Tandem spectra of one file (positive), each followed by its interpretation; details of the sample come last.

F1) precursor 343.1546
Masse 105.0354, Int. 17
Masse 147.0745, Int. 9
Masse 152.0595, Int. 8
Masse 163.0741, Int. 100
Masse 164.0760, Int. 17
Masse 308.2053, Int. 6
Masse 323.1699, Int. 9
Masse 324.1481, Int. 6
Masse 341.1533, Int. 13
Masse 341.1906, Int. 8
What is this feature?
[M+H]+ of C20H22O5, probably Di(propylene glycol) dibenzoate, CC(COCC(C)OC(=O)c1ccccc1)OC(=O)c1ccccc1. Retention time: 2.6 min.
Ranked candidates for C20H22O5 [M+H]+: Di(propylene glycol) dibenzoate, CC(COCC(C)OC(=O)c1ccccc1)OC(=O)c1ccccc1: 79%; none of these: 21%
Peak formulas, by exact mass: 163.0741: C10H11O2+ (piece *CC(C)OC(=O)c1ccccc1)

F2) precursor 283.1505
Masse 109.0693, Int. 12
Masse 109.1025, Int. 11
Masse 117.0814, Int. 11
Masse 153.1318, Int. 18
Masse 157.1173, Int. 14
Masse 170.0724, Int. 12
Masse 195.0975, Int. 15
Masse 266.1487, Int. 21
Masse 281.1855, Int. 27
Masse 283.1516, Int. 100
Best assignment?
Tentative composition C15H23O5+. A better scan would help confirm this. Retention time: 2.6 min.

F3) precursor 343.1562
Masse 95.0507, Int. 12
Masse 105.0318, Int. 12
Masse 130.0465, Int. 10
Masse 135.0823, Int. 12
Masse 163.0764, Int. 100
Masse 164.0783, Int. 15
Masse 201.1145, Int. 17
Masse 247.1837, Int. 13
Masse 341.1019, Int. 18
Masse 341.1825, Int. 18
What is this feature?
[M+H]+ of C20H22O5; best candidate, uncertain: Di(propylene glycol) dibenzoate, CC(COCC(C)OC(=O)c1ccccc1)OC(=O)c1ccccc1. A better scan would help confirm this. Retention time: 2.6 min.
Ranked candidates for C20H22O5 [M+H]+: Di(propylene glycol) dibenzoate, CC(COCC(C)OC(=O)c1ccccc1)OC(=O)c1ccccc1: 51%; 2-(2-benzoyloxypropoxy)propyl benzoate, CC(COC(=O)c1ccccc1)OCC(C)OC(=O)c1ccccc1: 6%; 3-(3-benzoyloxypropoxy)propyl benzoate, O=C(OCCCOCCCOC(=O)c1ccccc1)c1ccccc1: 5%; none of these: 38%
Peak formulas, by exact mass: 95.0507: C6H7O+; 105.0318: C7H5O+; 135.0823: C9H11O+; 163.0764: C10H11O2+; 201.1145: C10H17O4+

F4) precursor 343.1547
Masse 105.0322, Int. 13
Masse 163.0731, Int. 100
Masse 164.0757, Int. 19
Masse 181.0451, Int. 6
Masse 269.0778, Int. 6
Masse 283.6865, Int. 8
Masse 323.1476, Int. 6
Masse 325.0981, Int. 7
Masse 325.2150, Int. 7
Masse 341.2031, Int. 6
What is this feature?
Tentative composition C20H23O5+. Some main peaks are unassigned, so the spectrum may be mixed. Retention time: 2.6 min.

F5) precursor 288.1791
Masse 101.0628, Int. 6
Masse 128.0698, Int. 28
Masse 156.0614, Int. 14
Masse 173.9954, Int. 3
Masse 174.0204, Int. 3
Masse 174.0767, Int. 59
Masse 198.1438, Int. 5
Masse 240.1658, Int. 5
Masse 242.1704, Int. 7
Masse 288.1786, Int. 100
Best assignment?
Likely formula C14H25NO5 ([M+H]+, ion C14H26NO5+). Likely class: Carboxylic acids and derivatives. A better scan would help confirm this. Retention time: 2.7 min.
Peak formulas, by exact mass: 128.0698: C6H10NO2+; 174.0767: C7H12NO4+; 288.1786: C14H26NO5+ precursor

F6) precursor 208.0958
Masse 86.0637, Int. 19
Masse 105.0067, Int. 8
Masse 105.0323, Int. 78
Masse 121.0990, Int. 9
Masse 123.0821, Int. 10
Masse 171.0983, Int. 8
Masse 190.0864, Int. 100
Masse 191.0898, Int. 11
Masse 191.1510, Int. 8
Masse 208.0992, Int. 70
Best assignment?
Likely formula C11H13NO3 ([M+H]+, ion C11H14NO3+). Retention time: 2.7 min.
Ranked candidates for C11H13NO3 [M+H]+: N-(1-hydroxy-3-oxobutan-2-yl)benzamide, CC(=O)C(CO)NC(=O)c1ccccc1: 26%; 4-benzamidobutanoic acid, O=C(O)CCCNC(=O)c1ccccc1: 8%; 3-benzamido-2-methylpropanoic acid, CC(CNC(=O)c1ccccc1)C(=O)O: 5%; none of these: 61%
Peak formulas, by exact mass: 105.0323: C7H5O+; 123.0821: C8H11O+ (loss of C3H3NO2); 190.0864: C11H12NO2+ (loss of H2O); 208.0992: C11H14NO3+ precursor

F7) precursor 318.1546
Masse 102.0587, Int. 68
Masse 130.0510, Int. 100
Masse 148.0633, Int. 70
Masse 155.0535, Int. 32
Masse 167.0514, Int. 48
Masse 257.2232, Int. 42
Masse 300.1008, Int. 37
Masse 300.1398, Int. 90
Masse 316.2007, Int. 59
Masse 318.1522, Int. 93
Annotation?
Tentative composition C14H24NO7+. A better scan would help confirm this. Retention time: 2.7 min.

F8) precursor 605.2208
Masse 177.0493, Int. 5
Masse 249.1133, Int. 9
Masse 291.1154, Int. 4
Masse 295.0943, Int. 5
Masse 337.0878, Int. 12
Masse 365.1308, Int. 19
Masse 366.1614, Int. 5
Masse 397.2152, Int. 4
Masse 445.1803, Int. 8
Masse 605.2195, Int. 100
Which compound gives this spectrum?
[M+Na]+ of C28H38O13; a weak lead is Lyoniresinol 9'-glucoside, COc1cc(C2c3c(cc(OC)c(O)c3OC)CC(CO)C2COC2OC(CO)C(O)C(O)C2O)cc(OC)c1O or something close to it. A better scan would help confirm this. Retention time: 2.8 min.
Ranked candidates for C28H38O13 [M+Na]+: Lyoniresinol 9'-glucoside, COc1cc(C2c3c(cc(OC)c(O)c3OC)CC(CO)C2COC2OC(CO)C(O)C(O)C2O)cc(OC)c1O: 53%; none of these: 47%
Peak formulas, by exact mass: 249.1133: C14H17O4+; 337.0878: C14H18NaO8+; 365.1308: C11H25O13+; 445.1803: C22H30NaO8+; 605.2195: C28H38NaO13+ precursor

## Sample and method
Organism: Homo sapiens
Mass spectrometer: maXis
This injection: material: skin swab; extract: 80% methanol; treatment: decomposition of donor body outdoors; clinical group: deceased; method: reverse phase C18, positive ESI, maXis II
Study: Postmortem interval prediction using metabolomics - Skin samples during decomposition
